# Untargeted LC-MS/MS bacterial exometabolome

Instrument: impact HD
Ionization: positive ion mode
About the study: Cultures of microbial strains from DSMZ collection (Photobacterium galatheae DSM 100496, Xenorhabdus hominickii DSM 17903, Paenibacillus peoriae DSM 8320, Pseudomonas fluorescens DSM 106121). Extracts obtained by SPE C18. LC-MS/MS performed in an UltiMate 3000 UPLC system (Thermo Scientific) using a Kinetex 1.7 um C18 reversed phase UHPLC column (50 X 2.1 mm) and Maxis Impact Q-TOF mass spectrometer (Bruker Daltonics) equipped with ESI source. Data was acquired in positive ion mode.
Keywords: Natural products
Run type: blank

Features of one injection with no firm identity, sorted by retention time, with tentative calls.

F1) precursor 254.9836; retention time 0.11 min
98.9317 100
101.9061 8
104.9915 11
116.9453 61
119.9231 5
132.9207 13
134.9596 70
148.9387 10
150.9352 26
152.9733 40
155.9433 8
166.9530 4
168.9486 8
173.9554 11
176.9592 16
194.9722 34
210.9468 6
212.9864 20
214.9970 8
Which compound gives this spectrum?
Reads as inorganic or metal-containing ion.

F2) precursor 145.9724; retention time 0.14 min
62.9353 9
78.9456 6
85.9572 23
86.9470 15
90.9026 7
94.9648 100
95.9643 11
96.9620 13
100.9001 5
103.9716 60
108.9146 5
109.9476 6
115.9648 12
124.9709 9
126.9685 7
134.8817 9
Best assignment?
Reads as inorganic or metal-containing ion.

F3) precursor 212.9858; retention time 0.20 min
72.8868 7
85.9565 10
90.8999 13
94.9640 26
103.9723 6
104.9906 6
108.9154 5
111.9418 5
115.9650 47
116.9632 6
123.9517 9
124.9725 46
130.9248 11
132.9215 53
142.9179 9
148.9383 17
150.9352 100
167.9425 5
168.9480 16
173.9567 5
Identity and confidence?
Reads as inorganic or metal-containing ion.

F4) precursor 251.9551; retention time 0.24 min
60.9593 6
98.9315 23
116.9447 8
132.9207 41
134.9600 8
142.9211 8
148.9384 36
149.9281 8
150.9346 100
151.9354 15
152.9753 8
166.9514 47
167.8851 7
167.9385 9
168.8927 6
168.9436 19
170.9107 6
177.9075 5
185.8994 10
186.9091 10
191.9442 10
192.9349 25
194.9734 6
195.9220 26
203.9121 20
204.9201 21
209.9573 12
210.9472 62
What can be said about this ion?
Reads as inorganic or metal-containing ion.

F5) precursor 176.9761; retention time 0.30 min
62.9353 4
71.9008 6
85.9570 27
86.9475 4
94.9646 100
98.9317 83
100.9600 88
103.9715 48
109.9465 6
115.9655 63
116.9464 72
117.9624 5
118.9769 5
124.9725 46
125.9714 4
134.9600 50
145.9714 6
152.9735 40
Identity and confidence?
Reads as inorganic or metal-containing ion.

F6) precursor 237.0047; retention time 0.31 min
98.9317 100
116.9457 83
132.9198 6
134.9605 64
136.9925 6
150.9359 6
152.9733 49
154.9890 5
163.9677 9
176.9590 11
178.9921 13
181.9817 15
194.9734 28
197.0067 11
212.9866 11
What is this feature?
Reads as inorganic or metal-containing ion.

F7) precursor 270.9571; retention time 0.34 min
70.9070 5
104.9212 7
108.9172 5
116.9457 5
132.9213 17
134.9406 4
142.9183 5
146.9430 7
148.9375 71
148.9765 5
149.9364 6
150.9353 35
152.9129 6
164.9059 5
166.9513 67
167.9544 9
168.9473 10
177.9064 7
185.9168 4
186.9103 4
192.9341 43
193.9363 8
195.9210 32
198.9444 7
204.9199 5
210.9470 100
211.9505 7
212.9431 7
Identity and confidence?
Reads as inorganic or metal-containing ion.

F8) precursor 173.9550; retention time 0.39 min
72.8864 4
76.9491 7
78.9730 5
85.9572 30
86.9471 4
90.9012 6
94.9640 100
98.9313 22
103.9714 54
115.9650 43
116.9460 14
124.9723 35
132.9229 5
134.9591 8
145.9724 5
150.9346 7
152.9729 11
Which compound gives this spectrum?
Reads as inorganic or metal-containing ion.

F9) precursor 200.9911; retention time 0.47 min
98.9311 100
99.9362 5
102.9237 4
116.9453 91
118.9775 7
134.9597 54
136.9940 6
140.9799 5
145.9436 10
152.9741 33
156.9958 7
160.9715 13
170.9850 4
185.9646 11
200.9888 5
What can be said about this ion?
Reads as inorganic or metal-containing ion.

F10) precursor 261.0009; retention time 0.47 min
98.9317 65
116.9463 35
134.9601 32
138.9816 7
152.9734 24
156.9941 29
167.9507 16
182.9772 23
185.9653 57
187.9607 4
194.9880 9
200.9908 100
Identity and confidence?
Reads as inorganic or metal-containing ion.

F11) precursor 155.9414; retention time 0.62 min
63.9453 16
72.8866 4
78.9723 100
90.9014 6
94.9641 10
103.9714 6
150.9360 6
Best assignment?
Reads as inorganic or metal-containing ion.

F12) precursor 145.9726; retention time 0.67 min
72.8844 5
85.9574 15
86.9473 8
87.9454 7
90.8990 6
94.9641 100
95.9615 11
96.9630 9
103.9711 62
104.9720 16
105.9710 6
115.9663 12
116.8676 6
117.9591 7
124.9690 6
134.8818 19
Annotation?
Reads as inorganic or metal-containing ion.

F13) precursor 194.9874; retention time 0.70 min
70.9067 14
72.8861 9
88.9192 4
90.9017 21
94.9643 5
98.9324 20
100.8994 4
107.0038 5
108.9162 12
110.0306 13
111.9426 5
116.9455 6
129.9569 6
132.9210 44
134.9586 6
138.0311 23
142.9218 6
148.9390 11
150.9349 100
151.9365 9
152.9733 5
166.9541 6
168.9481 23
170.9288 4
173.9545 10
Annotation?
Reads as inorganic or metal-containing ion.

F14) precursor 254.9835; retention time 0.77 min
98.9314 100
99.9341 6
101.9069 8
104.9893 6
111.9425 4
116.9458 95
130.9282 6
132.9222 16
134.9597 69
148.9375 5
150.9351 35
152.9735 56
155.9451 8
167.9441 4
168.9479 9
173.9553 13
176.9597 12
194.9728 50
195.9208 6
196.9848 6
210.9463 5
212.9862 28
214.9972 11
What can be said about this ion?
Reads as inorganic or metal-containing ion.

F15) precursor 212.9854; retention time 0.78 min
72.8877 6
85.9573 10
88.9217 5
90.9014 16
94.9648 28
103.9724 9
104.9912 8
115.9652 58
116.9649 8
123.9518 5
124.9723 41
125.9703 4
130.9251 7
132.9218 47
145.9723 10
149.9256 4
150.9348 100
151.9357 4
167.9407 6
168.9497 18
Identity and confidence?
Reads as inorganic or metal-containing ion.

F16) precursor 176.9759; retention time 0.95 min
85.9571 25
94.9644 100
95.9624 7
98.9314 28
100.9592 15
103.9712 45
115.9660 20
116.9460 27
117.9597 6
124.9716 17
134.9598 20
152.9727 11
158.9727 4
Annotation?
Reads as inorganic or metal-containing ion.

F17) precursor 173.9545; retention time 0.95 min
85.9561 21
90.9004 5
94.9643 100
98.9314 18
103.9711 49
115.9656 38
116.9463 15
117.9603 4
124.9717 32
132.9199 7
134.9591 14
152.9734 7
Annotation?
Reads as inorganic or metal-containing ion.

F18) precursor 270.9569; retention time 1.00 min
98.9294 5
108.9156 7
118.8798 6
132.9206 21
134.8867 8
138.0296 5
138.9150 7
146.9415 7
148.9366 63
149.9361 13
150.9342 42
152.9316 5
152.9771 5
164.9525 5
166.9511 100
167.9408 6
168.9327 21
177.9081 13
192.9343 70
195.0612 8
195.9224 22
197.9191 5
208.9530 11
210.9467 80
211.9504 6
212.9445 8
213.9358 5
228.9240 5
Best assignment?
Reads as inorganic or metal-containing ion.

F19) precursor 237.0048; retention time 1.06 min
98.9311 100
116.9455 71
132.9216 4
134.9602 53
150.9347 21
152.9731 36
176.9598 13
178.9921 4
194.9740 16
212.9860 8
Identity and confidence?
Reads as inorganic or metal-containing ion.
